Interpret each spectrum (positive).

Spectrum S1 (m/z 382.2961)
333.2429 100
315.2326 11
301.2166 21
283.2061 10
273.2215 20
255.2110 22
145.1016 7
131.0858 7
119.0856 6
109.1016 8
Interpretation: Ion formula probably C22H40NO4+. Elutes at 658 s.
Annotated peaks: 109.1016 C8H13+; 119.0856 C9H11+; 255.2110 C19H27+; 273.2215 C19H29O+; 283.2061 C20H27O+; 301.2166 C20H29O2+; 315.2326 C21H31O2+; 333.2429 C21H33O3+

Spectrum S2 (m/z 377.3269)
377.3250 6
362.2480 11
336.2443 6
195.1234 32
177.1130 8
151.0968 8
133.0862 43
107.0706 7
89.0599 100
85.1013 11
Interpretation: [M+H]+ of C21H44O5; a weak lead is 2-[2-[2-(2-tridecoxyethoxy)ethoxy]ethoxy]ethanol, CCCCCCCCCCCCCOCCOCCOCCOCCO or something close to it. Elutes at 668 s.
Structure candidates for C21H44O5 [M+H]+, most likely first: 2-[2-[2-(2-tridecoxyethoxy)ethoxy]ethoxy]ethanol, CCCCCCCCCCCCCOCCOCCOCCOCCO, p=61%; something else, p=39%
Annotated peaks: 85.1013 C6H13+; 107.0706 C4H11O3+; 151.0968 C6H15O4+; 195.1234 C8H19O5+; 377.3250 C21H45O5+ (precursor)

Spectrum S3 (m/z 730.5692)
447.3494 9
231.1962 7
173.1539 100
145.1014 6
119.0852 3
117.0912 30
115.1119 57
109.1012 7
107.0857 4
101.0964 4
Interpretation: C37H80NO12+; most likely C37H76O12 as [M+NH4]+. No structure assigned. Elutes at 666 s.
Structure candidates for C37H76O12 [M+NH4]+, most likely first: CCCCOCC(C)OCC(C)OCC(C)OCC(C)OCC(C)OCC(C)OCC(C)OCC(C)OCC(C)OCC(C)OCC(C)O, p=38%; CCCCOC(C)COC(C)COC(C)COC(C)COC(C)COC(C)COC(C)COC(C)COC(C)COC(C)COC(C)CO, p=13%; CCCCOCCCOCCCOCCCOCCCOCCCOCCCOCCCOCCCOCCCOCCCOCCCO, p=3%; something else, p=46%
Annotated peaks: 101.0964 C6H13O+; 109.1012 C8H13+; 115.1119 C7H15O+; 117.0912 C6H13O2+; 173.1539 C10H21O2+; 231.1962 C13H27O3+

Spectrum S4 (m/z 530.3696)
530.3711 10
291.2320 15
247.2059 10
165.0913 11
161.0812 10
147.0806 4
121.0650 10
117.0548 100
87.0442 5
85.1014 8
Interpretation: [M+NH4]+ of C28H48O8; a weak lead is CCCCCCCCCc1ccc(OCCOCCOCCOCCOCCOCC(=O)OC)cc1 or something close to it. Elutes at 656 s.
Structure candidates for C28H48O8 [M+NH4]+, most likely first: CCCCCCCCCc1ccc(OCCOCCOCCOCCOCCOCC(=O)OC)cc1, p=27%; CCCCCCC(C)(C)c1ccc(OCCOCCOCCOCCOCCOCC(=O)OC)cc1 (in silico), p=9%; something else, p=64%
Annotated peaks: 85.1014 C6H13+; 87.0442 C4H7O2+; 117.0548 C5H9O3+; 121.0650 C8H9O+; 147.0806 C10H11O+; 161.0812 C7H13O4+; 165.0913 C10H13O2+; 247.2059 C17H27O+; 291.2320 C19H31O2+; 530.3711 C28H52NO8+ (precursor)

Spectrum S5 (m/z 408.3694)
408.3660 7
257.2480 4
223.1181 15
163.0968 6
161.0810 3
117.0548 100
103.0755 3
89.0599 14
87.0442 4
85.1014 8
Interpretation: C22H50NO5+; most likely C22H46O5 as [M+NH4]+. No structure assigned. A better scan would help confirm this. Elutes at 669 s.
Structure candidates for C22H46O5 [M+NH4]+, most likely first: 2-[2-[2-(2-tetradecoxyethoxy)ethoxy]ethoxy]ethanol, CCCCCCCCCCCCCCOCCOCCOCCOCCO, p=21%; something else, p=79%
Annotated peaks: 85.1014 C6H13+; 87.0442 C4H7O2+; 117.0548 C5H9O3+; 163.0968 C7H15O4+; 408.3660 C22H50NO5+ (precursor)

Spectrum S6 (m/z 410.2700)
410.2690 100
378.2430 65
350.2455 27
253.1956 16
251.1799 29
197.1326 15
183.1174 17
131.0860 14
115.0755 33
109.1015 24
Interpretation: Ion formula probably C26H36NO3+. Elutes at 659 s.
Annotated peaks: 109.1015 C8H13+; 115.0755 C6H11O2+; 183.1174 C14H15+; 197.1326 C15H17+; 251.1799 C19H23+; 253.1956 C19H25+; 378.2430 C25H32NO2+; 410.2690 C26H36NO3+ (precursor)

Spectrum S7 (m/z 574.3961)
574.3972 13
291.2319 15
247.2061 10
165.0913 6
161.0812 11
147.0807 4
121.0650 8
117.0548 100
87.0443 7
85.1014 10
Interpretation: [M+NH4]+ of C30H52O9; a weak lead is CCCCCCCCCc1ccc(OCCOCCOCCOCCOCCOCCOCC(=O)OC)cc1 or something close to it. Elutes at 655 s.
Structure candidates for C30H52O9 [M+NH4]+, most likely first: CCCCCCCCCc1ccc(OCCOCCOCCOCCOCCOCCOCC(=O)OC)cc1, p=41%; CCCCCCCCCc1ccc(OCCOCCOCCOCCOCCOCCOCCC(=O)O)cc1, p=19%; something else, p=40%
Annotated peaks: 85.1014 C6H13+; 87.0443 C4H7O2+; 117.0548 C5H9O3+; 121.0650 C8H9O+; 147.0807 C10H11O+; 161.0812 C7H13O4+; 165.0913 C10H13O2+; 247.2061 C17H27O+; 291.2319 C19H31O2+; 574.3972 C30H56NO9+ (precursor)

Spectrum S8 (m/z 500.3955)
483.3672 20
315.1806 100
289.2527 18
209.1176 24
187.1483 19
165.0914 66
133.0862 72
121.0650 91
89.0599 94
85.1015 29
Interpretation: [M+NH4]+ of C28H50O6; a weak lead is CCCCCCCCCCCCc1ccc(OCCOCCOCCOCCOCCO)cc1 or something close to it. Elutes at 669 s.
Structure candidates for C28H50O6 [M+NH4]+, most likely first: CCCCCCCCCCCCc1ccc(OCCOCCOCCOCCOCCO)cc1, p=32%; something else, p=68%
Annotated peaks: 85.1015 C6H13+; 121.0650 C8H9O+; 165.0914 C10H13O2+; 187.1483 C14H19+; 209.1176 C12H17O3+; 315.1806 C16H27O6+; 483.3672 C28H51O6+

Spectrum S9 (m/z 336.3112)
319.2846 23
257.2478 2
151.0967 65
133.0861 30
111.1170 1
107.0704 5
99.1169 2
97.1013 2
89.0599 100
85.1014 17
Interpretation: Likely Triethylene Glycol Monododecyl Ether, CCCCCCCCCCCCOCCOCCOCCO or a close isomer (C18H38O4, [M+NH4]+). Elutes at 654 s.
Structure candidates for C18H38O4 [M+NH4]+, most likely first: Triethylene Glycol Monododecyl Ether, CCCCCCCCCCCCOCCOCCOCCO, p=72%; 2-[2-[2-(10-methylundecoxy)ethoxy]ethoxy]ethanol, CC(C)CCCCCCCCCOCCOCCOCCO, p=6%; 2-[2-[2-(3-methylundecoxy)ethoxy]ethoxy]ethanol, CCCCCCCCC(C)CCOCCOCCOCCO, p=5%; 2-[2-[2-(9-methylundecoxy)ethoxy]ethoxy]ethanol, CCC(C)CCCCCCCCOCCOCCOCCO, p=4%; 2-[2-[2-(5-methylundecoxy)ethoxy]ethoxy]ethanol, CCCCCCC(C)CCCCOCCOCCOCCO, p=3%; something else, p=10%
Annotated peaks: 85.1014 C6H13+; 107.0704 C4H11O3+; 151.0967 C6H15O4+; 319.2846 C18H39O4+

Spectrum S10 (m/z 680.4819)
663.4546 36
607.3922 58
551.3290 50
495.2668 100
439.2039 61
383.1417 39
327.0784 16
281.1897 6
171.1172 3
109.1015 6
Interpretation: [M+NH4]+ of C42H63O4P, probably Tris(2,4-di-tert-butylphenyl)phosphate, CC(C)(C)c1ccc(OP(=O)(Oc2ccc(C(C)(C)C)cc2C(C)(C)C)Oc2ccc(C(C)(C)C)cc2C(C)(C)C)c(C(C)(C)C)c1. Elutes at 663 s.
Structure candidates for C42H63O4P [M+NH4]+, most likely first: Tris(2,4-di-tert-butylphenyl)phosphate, CC(C)(C)c1ccc(OP(=O)(Oc2ccc(C(C)(C)C)cc2C(C)(C)C)Oc2ccc(C(C)(C)C)cc2C(C)(C)C)c(C(C)(C)C)c1, p=74%; something else, p=26%
Annotated peaks: 109.1015 C8H13+; 281.1897 C20H25O+; 327.0784 C18H16O4P+; 383.1417 C22H24O4P+; 439.2039 C26H32O4P+; 495.2668 C30H40O4P+; 551.3290 C34H48O4P+; 607.3922 C38H56O4P+; 663.4546 C42H64O4P+

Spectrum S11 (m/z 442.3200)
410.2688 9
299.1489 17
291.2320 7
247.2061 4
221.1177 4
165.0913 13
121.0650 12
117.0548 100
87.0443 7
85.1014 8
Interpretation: Fragments with one fitting formula: 165.0913 C10H13O2+, 121.0650 C8H9O+, 117.0548 C5H9O3+, 87.0443 C4H7O2+, 85.1014 C6H13+. Formula: undetermined. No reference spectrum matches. Elutes at 658 s.

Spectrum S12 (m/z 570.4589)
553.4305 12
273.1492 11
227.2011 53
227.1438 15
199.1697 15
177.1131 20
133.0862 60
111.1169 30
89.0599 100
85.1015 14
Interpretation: C29H64NO9+; most likely C29H60O9 as [M+NH4]+. No structure assigned. Elutes at 665 s.
Structure candidates for C29H60O9 [M+NH4]+, most likely first: CCCCCCCCCCCCCOCCOCCOCCOCCOCCOCCOCCOCCO, p=30%; CC(C)CCCCCCCCCCOCCOCCOCCOCCOCCOCCOCCOCCO, p=7%; something else, p=63%
Annotated peaks: 85.1015 C6H13+; 89.0599 C4H9O2+; 111.1169 C8H15+; 133.0862 C6H13O3+; 177.1131 C8H17O4+; 199.1697 C12H23O2+; 227.1438 C16H19O+; 227.2011 C14H27O2+; 553.4305 C29H61O9+

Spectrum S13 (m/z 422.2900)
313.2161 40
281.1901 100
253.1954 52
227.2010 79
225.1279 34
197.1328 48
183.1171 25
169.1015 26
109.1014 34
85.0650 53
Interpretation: C24H40NO5+; most likely C24H36O5 as [M+NH4]+. No structure assigned. Elutes at 655 s.
Annotated peaks: 85.0650 C5H9O+; 109.1014 C8H13+; 169.1015 C13H13+; 183.1171 C14H15+; 197.1328 C15H17+; 225.1279 C16H17O+; 227.2010 C14H27O2+; 313.2161 C21H29O2+

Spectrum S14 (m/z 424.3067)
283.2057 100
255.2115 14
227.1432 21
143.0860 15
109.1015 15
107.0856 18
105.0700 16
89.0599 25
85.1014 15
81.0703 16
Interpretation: C24H42NO5+; most likely C24H38O5 as [M+NH4]+. No structure assigned. Elutes at 664 s.
Annotated peaks: 81.0703 C6H9+; 85.1014 C6H13+; 105.0700 C8H9+; 107.0856 C8H11+; 109.1015 C8H13+; 143.0860 C11H11+; 227.1432 C16H19O+

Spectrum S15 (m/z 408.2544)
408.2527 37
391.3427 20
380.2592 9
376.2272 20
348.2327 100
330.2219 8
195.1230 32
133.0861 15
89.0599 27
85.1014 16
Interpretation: Mass differences fit CH4O to 376.2272, C2H4O2 to 348.2327. Fragments with one fitting formula: 133.0861 C6H13O3+, 89.0599 C4H9O2+, 85.1014 C6H13+. Formula: undetermined. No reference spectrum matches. Elutes at 660 s.

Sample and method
Source given for the study: environmental samples
Acquired on: Q Exactive
Study design: Untargeted LC-MS/MS of solid-phase extracted dissolved organic matter from coral reef waters around Moorea. Samples include reef and mesocosm incubation waters with corals and algae, plus process blanks.
Extract: solid-phase extraction (PPL)
Setting: coral reef, Moorea
Material: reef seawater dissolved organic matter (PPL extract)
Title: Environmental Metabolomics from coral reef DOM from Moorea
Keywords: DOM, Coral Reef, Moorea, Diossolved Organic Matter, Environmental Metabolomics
